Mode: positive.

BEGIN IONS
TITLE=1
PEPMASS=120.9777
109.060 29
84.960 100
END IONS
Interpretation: Reads as inorganic or metal-containing ion. RT = 78 s

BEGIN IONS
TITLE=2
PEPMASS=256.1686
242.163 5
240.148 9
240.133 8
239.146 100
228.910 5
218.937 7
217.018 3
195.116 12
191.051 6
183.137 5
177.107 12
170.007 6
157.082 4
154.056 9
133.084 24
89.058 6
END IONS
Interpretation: Ranked ion formulas (unconfirmed): C17H22NO+ (29% of fragment height). The first would be C17H21NO as [M+H]+. Assuming C17H22NO+: peaks explained: 239.146 C17H19O+, 195.116 C15H15+. RT = 75 s

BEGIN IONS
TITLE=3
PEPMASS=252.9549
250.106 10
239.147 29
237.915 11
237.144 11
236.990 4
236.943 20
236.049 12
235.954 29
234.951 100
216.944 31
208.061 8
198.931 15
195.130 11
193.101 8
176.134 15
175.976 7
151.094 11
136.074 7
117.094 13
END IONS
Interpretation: Reads as inorganic or metal-containing ion. This scan alone may not settle the call. RT = 94 s

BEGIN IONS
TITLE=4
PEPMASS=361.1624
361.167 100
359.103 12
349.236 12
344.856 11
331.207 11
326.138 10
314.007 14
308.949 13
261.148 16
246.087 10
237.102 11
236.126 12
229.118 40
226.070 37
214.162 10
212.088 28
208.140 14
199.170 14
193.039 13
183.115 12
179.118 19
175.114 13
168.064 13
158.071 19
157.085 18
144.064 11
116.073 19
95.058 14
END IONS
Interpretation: Neutral losses: C5H8O4 to 229.118. Low-mass fragments fit 116.073 C5H10NO2+. RT = 69 s

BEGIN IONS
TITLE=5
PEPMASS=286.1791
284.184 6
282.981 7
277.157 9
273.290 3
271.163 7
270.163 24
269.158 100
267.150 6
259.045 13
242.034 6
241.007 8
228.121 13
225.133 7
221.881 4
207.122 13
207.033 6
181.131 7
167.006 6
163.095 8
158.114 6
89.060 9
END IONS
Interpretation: Best ion formula, uncertain: C18H24NO2+. This scan alone may not settle the call. Some main peaks are unassigned, so the spectrum may be mixed. RT = 79 s

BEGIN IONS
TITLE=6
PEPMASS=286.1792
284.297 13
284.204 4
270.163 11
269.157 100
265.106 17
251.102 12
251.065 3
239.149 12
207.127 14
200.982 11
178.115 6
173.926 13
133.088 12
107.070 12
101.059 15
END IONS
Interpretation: Ranked ion formulas (unconfirmed): C18H24NO2+ (44% of fragment height). The first would be C18H23NO2 as [M+H]+. Assuming C18H24NO2+: peaks explained: 269.157 C18H21O2+, 101.059 C5H9O2+. RT = 93 s

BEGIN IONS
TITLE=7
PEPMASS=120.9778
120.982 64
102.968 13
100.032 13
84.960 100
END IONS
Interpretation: Reads as inorganic or metal-containing ion. This scan alone may not settle the call. RT = 74 s

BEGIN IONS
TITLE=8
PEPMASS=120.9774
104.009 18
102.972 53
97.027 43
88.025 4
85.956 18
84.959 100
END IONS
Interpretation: Reads as inorganic or metal-containing ion. RT = 77 s

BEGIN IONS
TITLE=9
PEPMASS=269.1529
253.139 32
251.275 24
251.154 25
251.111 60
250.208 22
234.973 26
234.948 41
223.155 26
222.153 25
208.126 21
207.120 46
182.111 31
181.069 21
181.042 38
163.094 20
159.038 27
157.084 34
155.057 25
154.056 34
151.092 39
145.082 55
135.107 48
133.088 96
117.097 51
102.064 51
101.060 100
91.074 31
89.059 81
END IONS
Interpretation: Low-mass fragments fit 91.074 C4H11O2+, 89.059 C4H9O2+. RT = 86 s

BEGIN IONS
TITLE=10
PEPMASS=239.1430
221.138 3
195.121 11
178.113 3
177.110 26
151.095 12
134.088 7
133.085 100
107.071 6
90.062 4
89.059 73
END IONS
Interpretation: Ranked ion formulas (unconfirmed): C10H24O4P+ (73% of fragment height). Low-mass fragments fit 89.059 C4H9O2+. RT = 83 s

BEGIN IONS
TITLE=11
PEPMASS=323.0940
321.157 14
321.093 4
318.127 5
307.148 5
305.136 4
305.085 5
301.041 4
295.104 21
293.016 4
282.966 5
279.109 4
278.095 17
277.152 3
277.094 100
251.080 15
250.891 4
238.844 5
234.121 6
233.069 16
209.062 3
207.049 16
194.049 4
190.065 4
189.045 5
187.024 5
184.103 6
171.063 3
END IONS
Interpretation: Ranked ion formulas (unconfirmed): C15H17FN2O3P+ (66% of fragment height). RT = 78 s

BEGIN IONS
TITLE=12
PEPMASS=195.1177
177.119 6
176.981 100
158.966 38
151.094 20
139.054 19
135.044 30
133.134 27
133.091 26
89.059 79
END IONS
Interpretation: Neutral losses: C4H8 to 139.054. Low-mass fragments fit 133.134 C6H17N2O+. RT = 89 s

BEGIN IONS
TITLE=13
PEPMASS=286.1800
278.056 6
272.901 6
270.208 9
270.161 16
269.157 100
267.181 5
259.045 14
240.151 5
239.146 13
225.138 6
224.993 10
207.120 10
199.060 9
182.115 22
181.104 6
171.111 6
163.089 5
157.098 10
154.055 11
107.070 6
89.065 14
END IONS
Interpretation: Ranked ion formulas (unconfirmed): C18H24NO2+ (29% of fragment height). Low-mass fragments fit 107.070 C4H11O3+. RT = 88 s

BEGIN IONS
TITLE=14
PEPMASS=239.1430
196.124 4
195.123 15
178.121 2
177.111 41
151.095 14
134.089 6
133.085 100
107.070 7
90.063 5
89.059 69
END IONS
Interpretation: Ranked ion formulas (unconfirmed): C10H24O4P+ (70% of fragment height). Low-mass fragments fit 107.070 C4H11O3+, 89.059 C4H9O2+. RT = 82 s

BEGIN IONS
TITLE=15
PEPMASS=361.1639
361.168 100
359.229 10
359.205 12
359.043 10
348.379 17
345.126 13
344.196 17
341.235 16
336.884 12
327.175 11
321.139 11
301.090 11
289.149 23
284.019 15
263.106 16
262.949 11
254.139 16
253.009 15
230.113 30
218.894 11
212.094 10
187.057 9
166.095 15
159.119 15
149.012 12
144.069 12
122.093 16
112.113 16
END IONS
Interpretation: Neutral losses: H2S to 327.175. Low-mass fragments fit 112.113 C7H14N+. RT = 93 s

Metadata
Organism or sample type: Homo sapiens
Acquired on: maXis
Preparation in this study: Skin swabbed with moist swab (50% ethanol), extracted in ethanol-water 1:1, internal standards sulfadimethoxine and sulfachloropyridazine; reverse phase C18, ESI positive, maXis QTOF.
Clinical group: healthy
Extract: ethanol-water 1:1
Material: facial skin swab
Method: C18 reverse phase, ESI positive, maXis
Study: Shiseido skin samples
Keywords: skin, beauty products
Repository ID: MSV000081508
